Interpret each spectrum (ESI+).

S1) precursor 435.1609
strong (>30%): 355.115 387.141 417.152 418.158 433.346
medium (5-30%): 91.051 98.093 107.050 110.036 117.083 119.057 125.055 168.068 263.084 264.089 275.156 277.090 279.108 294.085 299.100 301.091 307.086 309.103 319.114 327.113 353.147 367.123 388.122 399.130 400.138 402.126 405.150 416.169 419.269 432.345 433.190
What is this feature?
Ion C21H27N2O6S+, likely [M+H]+ of C21H26N2O6S; structure open. Retention time: 10.2 min.

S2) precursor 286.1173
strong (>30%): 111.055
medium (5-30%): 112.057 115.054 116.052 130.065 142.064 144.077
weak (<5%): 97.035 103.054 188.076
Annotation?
Low-mass fragments fit 142.064 C10H8N+, 130.065 C9H8N+, 115.054 C9H7+, 111.055 C5H7N2O+. No confident formula. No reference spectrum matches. Retention time: 10.3 min.

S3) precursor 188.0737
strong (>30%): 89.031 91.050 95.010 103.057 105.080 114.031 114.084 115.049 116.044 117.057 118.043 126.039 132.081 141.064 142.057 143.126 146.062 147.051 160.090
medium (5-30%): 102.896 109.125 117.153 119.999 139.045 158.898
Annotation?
Mass differences fit C2H2O to 146.062. No confident formula. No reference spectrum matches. Retention time: 10.3 min.

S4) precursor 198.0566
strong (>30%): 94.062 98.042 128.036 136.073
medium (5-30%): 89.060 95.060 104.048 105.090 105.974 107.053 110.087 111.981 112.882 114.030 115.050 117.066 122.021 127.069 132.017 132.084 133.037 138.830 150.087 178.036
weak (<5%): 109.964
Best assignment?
Ion formula probably C7H13NNaO2S+. Retention time: 10.4 min.

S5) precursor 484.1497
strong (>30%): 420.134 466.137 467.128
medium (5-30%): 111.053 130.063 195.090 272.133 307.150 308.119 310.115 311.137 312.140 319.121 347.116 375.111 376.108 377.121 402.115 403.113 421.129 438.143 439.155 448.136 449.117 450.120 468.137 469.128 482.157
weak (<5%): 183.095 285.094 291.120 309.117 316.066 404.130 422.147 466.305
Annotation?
Mass differences fit H2O to 466.137, CH2O2 to 438.143. No confident formula. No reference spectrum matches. Retention time: 10.4 min.

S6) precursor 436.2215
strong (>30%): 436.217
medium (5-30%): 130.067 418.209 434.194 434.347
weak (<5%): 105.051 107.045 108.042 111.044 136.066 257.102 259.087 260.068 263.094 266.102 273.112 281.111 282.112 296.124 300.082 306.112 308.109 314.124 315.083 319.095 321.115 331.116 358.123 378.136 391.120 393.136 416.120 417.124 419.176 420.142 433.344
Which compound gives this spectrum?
Mass differences fit H2O to 418.209. Low-mass fragments fit 111.044 C6H7O2+. No confident formula. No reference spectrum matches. Retention time: 10.4 min.

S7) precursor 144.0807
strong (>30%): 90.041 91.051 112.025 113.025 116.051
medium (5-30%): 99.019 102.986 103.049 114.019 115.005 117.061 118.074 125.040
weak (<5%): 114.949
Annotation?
No confident formula. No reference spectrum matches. Retention time: 10.5 min.

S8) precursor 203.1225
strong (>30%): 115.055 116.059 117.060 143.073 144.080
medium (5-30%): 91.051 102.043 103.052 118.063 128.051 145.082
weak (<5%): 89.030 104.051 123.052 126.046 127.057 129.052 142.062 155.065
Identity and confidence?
No confident formula. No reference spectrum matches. Retention time: 10.5 min.

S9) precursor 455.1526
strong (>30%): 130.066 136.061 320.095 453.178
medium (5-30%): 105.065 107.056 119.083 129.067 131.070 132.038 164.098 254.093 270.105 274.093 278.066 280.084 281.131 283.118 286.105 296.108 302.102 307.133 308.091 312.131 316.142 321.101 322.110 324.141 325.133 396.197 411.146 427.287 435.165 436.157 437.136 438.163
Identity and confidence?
Mass differences fit H2O to 437.136. Low-mass fragments fit 105.065 C3H9N2O2+. No confident formula. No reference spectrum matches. Retention time: 10.5 min.

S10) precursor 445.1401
strong (>30%): 308.092 [C21H12N2O+•] 309.096
medium (5-30%): 130.070 143.076 292.058 [C17H10NO4+] 293.068 310.100 316.081 [C16H14NO6+] 317.078 [C20H13O4+]
weak (<5%): 294.081 386.125 405.047 443.184
What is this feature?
Ion formula probably C25H21N2O6+. (p = 0.55). Retention time: 10.6 min.
Structure candidates for C25H20N2O6 [M+H]+, most likely first: COc1ccc(Oc2nc3ccccc3cc2C(=O)Nc2ccc(C(=O)O)cc2)c(OC)c1: 0.20; COc1ccc(-c2cnc(-c3ccccc3C(=O)Nc3ccc4c(c3)OCO4)o2)c(OC)c1: 0.07; none of these: 0.73

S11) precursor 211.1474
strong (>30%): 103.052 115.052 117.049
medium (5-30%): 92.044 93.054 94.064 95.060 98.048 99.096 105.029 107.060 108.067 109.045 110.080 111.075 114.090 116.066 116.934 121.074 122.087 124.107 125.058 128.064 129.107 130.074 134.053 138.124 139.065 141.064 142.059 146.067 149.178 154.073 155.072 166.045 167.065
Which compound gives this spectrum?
No confident formula. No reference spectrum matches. Retention time: 10.6 min.

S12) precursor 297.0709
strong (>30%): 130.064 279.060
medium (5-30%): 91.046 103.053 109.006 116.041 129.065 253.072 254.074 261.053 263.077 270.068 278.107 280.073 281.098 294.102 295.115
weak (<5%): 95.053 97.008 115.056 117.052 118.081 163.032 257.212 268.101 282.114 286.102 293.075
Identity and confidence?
Low-mass fragments fit 129.065 C5H9N2O2+, 103.053 C8H7+. Tentative formulas, best first: C12H13N2O7+ 0.31. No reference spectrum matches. Retention time: 10.7 min.

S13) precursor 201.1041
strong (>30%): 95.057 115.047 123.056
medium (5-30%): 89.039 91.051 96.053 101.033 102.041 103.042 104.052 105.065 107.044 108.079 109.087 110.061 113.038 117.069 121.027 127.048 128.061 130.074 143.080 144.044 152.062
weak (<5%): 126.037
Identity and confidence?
Mass differences fit C6H6 to 123.056. Low-mass fragments fit 89.039 C7H5+. No confident formula. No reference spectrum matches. Retention time: 10.8 min.

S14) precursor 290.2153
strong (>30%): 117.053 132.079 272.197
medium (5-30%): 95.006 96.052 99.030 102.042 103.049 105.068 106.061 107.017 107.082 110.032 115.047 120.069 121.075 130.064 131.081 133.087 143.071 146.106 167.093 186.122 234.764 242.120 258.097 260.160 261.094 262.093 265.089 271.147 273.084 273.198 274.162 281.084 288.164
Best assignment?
Low-mass fragments fit 103.049 C3H7N2O2+. No confident formula. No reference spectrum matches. Retention time: 10.8 min.

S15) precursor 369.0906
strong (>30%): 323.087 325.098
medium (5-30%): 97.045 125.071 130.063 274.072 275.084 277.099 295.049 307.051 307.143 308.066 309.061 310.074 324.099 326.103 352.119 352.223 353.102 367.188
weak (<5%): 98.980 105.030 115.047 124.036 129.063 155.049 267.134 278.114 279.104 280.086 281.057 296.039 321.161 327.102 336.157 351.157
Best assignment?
Mass differences fit CO2 to 325.098. Low-mass fragments fit 125.071 C6H9N2O+. No confident formula. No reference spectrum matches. Retention time: 10.9 min.

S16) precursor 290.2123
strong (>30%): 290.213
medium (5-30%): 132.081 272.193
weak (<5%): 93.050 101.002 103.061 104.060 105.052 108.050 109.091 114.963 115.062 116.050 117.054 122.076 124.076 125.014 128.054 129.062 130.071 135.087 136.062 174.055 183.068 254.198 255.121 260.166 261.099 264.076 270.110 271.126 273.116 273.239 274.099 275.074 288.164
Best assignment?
Low-mass fragments fit 132.081 C9H10N+, 124.076 C7H10NO+. No confident formula. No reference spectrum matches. Retention time: 10.9 min.

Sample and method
Species: Bacteria (unidentified marine isolate)
MS platform: micrOTOF-Q II
Method: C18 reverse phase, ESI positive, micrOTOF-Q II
Setting: cnidarian-associated
Extract: ethyl acetate
Material: bacterial culture extract
Medium: A1 liquid medium
Insecticidal activity class: C
Project: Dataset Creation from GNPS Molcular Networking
Keywords: Marine, Bacteria
